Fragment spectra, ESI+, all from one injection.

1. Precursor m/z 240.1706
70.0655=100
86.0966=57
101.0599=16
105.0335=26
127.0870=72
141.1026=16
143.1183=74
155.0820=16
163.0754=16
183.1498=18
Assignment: Likely formula C12H21N3O2 ([M+H]+, ion C12H22N3O2+). Class: Carboxylic acids and derivatives. Eluted at 2.5 min.
Peak formulas, by exact mass: 70.0655: C4H8N+; 86.0966: C5H12N+; 101.0599: C5H9O2+; 105.0335: C7H5O+; 127.0870: C6H11N2O+; 141.1026: C7H13N2O+ (loss of C5H9NO); 143.1183: C7H15N2O+ (loss of C5H7NO); 155.0820: C7H11N2O2+ (loss of C5H11N); 183.1498: C10H19N2O+ (loss of C2H3NO)

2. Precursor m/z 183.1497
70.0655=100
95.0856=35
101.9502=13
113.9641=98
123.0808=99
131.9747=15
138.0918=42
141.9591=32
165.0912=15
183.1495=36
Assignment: Ion formula probably C10H19N2O+. Eluted at 2.3 min.
Ranked candidates for C10H18N2O [M+H]+: piperidin-1-yl(pyrrolidin-2-yl)methanone, O=C(C1CCCN1)N1CCCCC1 (6%); N-cyclopentylpyrrolidine-2-carboxamide, O=C(NC1CCCC1)C1CCCN1 (5%); something else (89%)
Peak formulas, by exact mass: 70.0655: C4H8N+; 95.0856: C7H11+ (loss of C3H8N2O); 123.0808: C8H11O+ (loss of C2H8N2); 138.0918: C8H12NO+ (loss of C2H7N); 183.1495: C10H19N2O+ (precursor)

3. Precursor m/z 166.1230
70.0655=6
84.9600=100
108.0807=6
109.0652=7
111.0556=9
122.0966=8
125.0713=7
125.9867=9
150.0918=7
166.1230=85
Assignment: Ion formula probably C10H16NO+. This spectrum alone may not be enough to confirm it. Much of the strong signal is not assigned to this ion. Eluted at 2.4 min.

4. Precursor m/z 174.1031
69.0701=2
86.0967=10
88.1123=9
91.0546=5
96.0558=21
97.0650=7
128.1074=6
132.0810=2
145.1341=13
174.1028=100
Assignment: Likely formula C10H11N3 ([M+H]+, ion C10H12N3+). Eluted at 2.2 min.

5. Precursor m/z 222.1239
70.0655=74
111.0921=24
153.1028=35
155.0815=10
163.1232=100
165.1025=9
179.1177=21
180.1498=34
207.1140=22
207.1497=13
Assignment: Ion formula probably C11H16N3O2+. Eluted at 2.2 min.
Peak formulas, by exact mass: 70.0655: C4H8N+; 111.0921: C6H11N2+; 153.1028: C8H13N2O+ (loss of C3H3NO); 155.0815: C7H11N2O2+ (loss of C4H5N); 163.1232: C10H15N2+ (loss of CHNO2); 165.1025: C9H13N2O+ (loss of C2H3NO); 179.1177: C10H15N2O+ (loss of HNCO)

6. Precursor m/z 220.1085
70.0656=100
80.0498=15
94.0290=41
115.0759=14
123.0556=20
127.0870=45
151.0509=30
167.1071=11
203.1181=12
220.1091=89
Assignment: Likely formula C11H13N3O2 ([M+H]+, ion C11H14N3O2+). Class: Carboxylic acids and derivatives. Eluted at 2.3 min.
Ranked candidates for C11H13N3O2 [M+H]+: O=C(c1ccc[nH]1)N1CC(=O)N(C2CC2)C1 (in silico) (13%); something else (87%)
Peak formulas, by exact mass: 70.0656: C4H8N+; 80.0498: C5H6N+; 94.0290: C5H4NO+; 115.0759: C6H11O2+; 123.0556: C6H7N2O+ (loss of C5H7NO); 127.0870: C6H11N2O+ (loss of C5H3NO); 151.0509: C7H7N2O2+ (loss of C4H7N); 220.1091: C11H14N3O2+ (precursor)

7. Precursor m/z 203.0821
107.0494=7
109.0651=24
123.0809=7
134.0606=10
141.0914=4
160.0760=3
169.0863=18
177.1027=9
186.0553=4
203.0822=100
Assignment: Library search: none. No confident formula. Losses from the precursor: NH3 to 186.0553, HNCO to 160.0760. Fragments with one fitting formula: 141.0914 C8H13O2+, 123.0809 C8H11O+, 109.0651 C7H9O+, 107.0494 C7H7O+. Eluted at 2.4 min.

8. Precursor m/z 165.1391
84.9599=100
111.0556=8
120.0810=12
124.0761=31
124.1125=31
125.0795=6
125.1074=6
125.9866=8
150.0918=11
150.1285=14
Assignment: Ion formula probably C10H17N2+. This scan alone may not settle the call. Much of the strong signal is not assigned to this ion. Eluted at 2.3 min.

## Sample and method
Sample origin: Homo sapiens
Acquired on: Q Exactive
Run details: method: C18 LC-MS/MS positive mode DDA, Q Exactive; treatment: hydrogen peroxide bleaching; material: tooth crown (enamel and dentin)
Data set: phase 3 300 human teeth samples
